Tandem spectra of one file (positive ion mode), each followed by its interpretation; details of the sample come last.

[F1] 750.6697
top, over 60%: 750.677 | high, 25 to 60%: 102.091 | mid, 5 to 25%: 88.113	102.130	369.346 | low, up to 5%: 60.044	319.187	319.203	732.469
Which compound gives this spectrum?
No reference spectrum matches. No formula scored well. Fragments with one fitting formula: 88.113 C5H14N+, 60.044 C2H6NO+. Eluted at 10.6 min.

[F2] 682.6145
top, over 60%: 369.350 [C27H45+] | high, 25 to 60%: 682.610 [C45H80NO3+ precursor] | mid, 5 to 25%: 297.241 [C18H33O3+]	665.454	665.484	665.586 [C45H77O3+ (NH3 lost)] | low, up to 5%: 279.228	665.638
Annotation?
Lipid CE 18:2;O (C45H76O3, [M+NH4]+); chains and positions are not fixed. This scan alone may not settle the call. (p = 0.92). Eluted at 9.6 min.

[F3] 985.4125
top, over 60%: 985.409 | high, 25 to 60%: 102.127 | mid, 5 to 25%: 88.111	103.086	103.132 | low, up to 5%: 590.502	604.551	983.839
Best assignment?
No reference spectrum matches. No formula scored well. Fragments with one fitting formula: 103.086 C4H11N2O+, 102.127 C6H16N+, 88.111 C5H14N+. Eluted at 10.5 min.

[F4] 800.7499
top, over 60%: 782.741 [C52H96NO3+ (H2O lost)]	800.742 [C52H98NO4+ precursor] | mid, 5 to 25%: 184.071	264.268 [C18H34N+]	502.501	599.502 | low, up to 5%: 522.523 [C34H68NO2+]	718.608	783.659
Which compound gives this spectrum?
C52H98NO4+; most likely C52H97NO4 as [M+H]+. No structure assigned. This scan alone may not settle the call. (p = 0.84). Eluted at 9.4 min.
Candidates for C52H97NO4 [M+H]+, with the chance of each: CCCCCC=CCC=CCCCCCCCC(=O)OCC(NC(=O)CCCCCCCCCCCCCCC)C(O)C=CCCCCCCCCCCCCC (in silico): 14%; something else: 86%

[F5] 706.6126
top, over 60%: 369.352 [C27H45+]	706.608 [C47H80NO3+ precursor] | high, 25 to 60%: 367.337 [C27H43+]	671.579 | mid, 5 to 25%: 303.235	385.354	680.623	688.695	689.713 | low, up to 5%: 215.181	233.229	671.619	688.605	689.681
What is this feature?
Likely the lipid CE 20:4;O (C47H76O3, [M+NH4]+). This scan alone may not settle the call. (p = 0.90). Eluted at 9.2 min.

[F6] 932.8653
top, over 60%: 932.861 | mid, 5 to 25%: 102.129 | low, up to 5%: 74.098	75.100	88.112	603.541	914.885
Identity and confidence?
Tentative composition C59H114NO6+. This spectrum alone may not be enough to confirm it. Eluted at 10.4 min.

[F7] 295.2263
top, over 60%: 277.217 [C18H29O2+ (H2O lost)]	295.227 [C18H31O3+ precursor] | high, 25 to 60%: 179.143 [C12H19O+] | mid, 5 to 25%: 93.070 [C7H9+]	119.086 [C9H11+]	135.118	149.023	151.110	161.133	205.084 | low, up to 5%: 67.056	79.055	81.070 [C6H9+]	121.100	235.171	259.201
What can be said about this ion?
A weak lead: FA 18:3;O, C18H30O3, [M+H]+. (p = 0.58). Eluted at 9.4 min.

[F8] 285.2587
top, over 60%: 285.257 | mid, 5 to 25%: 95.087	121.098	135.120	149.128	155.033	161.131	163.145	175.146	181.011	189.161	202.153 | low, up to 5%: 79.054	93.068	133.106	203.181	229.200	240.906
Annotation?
Tentative composition C21H33+. Eluted at 10.9 min.

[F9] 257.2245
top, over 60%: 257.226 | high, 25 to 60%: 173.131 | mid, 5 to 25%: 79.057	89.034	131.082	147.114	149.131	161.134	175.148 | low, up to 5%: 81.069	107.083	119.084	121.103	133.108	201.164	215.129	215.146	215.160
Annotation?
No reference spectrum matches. No formula scored well. Fragments with one fitting formula: 81.069 C6H9+. Eluted at 10.7 min.

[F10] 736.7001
top, over 60%: 88.112 [C5H14N+] | mid, 5 to 25%: 88.076 [C4H10NO+]	116.146	179.000	333.153	719.719
Best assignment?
Tentative composition C50H90NO2+. This scan alone may not settle the call. (p = 0.83). Eluted at 10.6 min.

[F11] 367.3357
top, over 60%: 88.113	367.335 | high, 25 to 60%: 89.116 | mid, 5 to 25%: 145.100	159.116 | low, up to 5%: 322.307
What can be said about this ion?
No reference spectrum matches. No formula scored well. Fragments with one fitting formula: 159.116 C12H15+, 145.100 C11H13+. Eluted at 9.2 min.

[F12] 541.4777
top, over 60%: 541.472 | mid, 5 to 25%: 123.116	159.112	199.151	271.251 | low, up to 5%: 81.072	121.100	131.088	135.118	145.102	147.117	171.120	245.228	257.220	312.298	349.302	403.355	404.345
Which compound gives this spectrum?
Tentative composition C40H61+. Eluted at 9.6 min.

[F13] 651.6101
top, over 60%: 651.607 [C45H79O2+ precursor] | high, 25 to 60%: 369.350 [C27H45+] | mid, 5 to 25%: 363.324 [C24H43O2+] | low, up to 5%: 81.070 [C6H9+]	203.180 [C15H23+]	229.193 [C17H25+]	243.212	259.243	313.291	375.320
What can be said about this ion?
A weak lead: CE 18:1, C45H78O2, [M+H]+. (p = 0.59). Eluted at 10.9 min.

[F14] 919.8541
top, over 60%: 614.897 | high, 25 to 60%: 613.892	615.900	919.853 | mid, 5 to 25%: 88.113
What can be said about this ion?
Tentative composition C58H112NO6+. The selected precursor is its M+1 isotope peak. Eluted at 10.4 min.

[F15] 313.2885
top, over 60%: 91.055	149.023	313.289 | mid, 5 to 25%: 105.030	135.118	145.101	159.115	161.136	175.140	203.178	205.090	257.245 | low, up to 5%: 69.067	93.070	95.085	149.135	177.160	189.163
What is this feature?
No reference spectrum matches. No formula scored well. Fragments with one fitting formula: 145.101 C11H13+, 95.085 C7H11+, 91.055 C7H7+. Possible markers: 91.055 (benzyl or tropylium). Eluted at 10.7 min.

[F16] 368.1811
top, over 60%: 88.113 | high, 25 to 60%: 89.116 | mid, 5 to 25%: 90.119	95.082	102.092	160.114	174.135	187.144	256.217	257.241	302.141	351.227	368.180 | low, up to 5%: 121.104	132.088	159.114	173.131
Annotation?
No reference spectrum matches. No formula scored well. Fragments with one fitting formula: 102.092 C5H12NO+, 88.113 C5H14N+. Eluted at 10.7 min.

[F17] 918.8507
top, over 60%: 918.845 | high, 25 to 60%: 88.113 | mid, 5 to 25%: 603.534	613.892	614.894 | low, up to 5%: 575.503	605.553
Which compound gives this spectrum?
Tentative composition C58H112NO6+. Eluted at 10.3 min.

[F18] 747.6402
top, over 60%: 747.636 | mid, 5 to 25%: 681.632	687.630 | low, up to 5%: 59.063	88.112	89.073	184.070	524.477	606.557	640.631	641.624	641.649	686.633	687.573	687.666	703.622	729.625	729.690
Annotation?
Tentative composition C49H83N2O3+. Another ion of the same compound would help confirm this. Eluted at 9.2 min.

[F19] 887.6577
top, over 60%: 576.508 [C37H68O4+•] | high, 25 to 60%: 575.505 [C37H67O4+]	870.729 | mid, 5 to 25%: 602.521
Identity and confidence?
Tentative composition C55H92KO6+. Eluted at 9.7 min.

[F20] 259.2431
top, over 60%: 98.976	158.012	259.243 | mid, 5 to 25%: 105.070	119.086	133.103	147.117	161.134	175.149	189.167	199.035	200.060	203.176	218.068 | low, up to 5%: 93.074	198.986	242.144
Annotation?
Tentative composition C19H31+. This scan alone may not settle the call. Much of the strong signal is not assigned to this ion. Eluted at 10.9 min.

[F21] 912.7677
top, over 60%: 912.767 [C57H102NO7+ precursor] | high, 25 to 60%: 601.520 [C39H69O4+]	603.534 [C39H71O4+] | mid, 5 to 25%: 577.518 [C37H69O4+]	895.738 [C57H99O7+ (NH3 lost)] | low, up to 5%: 575.504	599.504 [C39H67O4+]	613.483 [C39H65O5+]	625.518 [C41H69O4+]	877.729 [C57H97O6+ (H2O + NH3 lost)]
Identity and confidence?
Tentative composition C57H102NO7+. Eluted at 9.8 min.

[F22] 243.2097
top, over 60%: 243.210 [C18H27+ precursor] | mid, 5 to 25%: 133.100	147.116 [C11H15+ (C7H12 lost)]	161.132 [C12H17+ (C6H10 lost)]	187.147 [C14H19+ (C4H8 lost)] | low, up to 5%: 81.069 [C6H9+]	91.056	95.087	105.068	119.083	121.101 [C9H13+]	135.115	145.103	149.128	159.114	173.132 [C13H17+ (C5H10 lost)]	201.166	215.178 [C16H23+ (C2H4 lost)]
Annotation?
Tentative composition C18H27+. This scan alone may not settle the call. (p = 0.81). Eluted at 10.9 min.

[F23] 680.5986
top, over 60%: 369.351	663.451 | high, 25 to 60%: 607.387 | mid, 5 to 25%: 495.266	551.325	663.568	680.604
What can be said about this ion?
Tentative composition C45H78NO3+. Another ion of the same compound would help confirm this. Much of the strong signal is not assigned to this ion. Eluted at 10.0 min.

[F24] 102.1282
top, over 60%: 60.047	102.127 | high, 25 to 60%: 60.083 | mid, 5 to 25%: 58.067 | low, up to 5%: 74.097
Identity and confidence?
Tentative composition C6H16N+. Eluted at 9.1 min.

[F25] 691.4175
top, over 60%: 413.266 | high, 25 to 60%: 301.141 [C16H22NaO4+]	691.420 [C40H60NaO8+ precursor] | mid, 5 to 25%: 369.351 [C27H45+]	370.355
Annotation?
Tentative composition C40H60NaO8+. (p = 0.68). Eluted at 11.3 min.

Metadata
Run type: pooled QC
Method: reversed-phase LC-MS QTOF positive mode
Data set: Metabolomics Workbench ST000744 - GNPS - Metabolomics of intensive weight management clinic (IWMC) weight loss
MassIVE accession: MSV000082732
